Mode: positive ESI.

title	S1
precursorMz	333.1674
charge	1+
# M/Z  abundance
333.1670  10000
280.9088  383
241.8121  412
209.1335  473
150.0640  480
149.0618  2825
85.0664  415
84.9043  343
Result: Ion formula probably C17H26NaO5+. Another ion of the same compound would help confirm this. Retention 276 s.

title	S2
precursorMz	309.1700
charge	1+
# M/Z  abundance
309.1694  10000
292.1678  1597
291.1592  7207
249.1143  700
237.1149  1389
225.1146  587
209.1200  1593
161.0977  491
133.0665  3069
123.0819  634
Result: Ion formula probably C17H25O5+. The call may need more than this one scan. Retention 274 s.

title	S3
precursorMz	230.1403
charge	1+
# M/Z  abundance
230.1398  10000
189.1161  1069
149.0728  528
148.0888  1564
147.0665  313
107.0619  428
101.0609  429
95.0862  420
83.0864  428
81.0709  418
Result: The ion is C12H16N5+. This scan alone may not settle the call. Retention 273 s.

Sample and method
Listed for the study as a whole: Homo sapiens, environmental samples
MS platform: Orbitrap (Q-Exactive)
Preparation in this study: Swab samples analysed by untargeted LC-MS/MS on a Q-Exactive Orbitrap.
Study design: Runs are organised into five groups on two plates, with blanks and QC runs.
Sample metadata: material: swab
Accession: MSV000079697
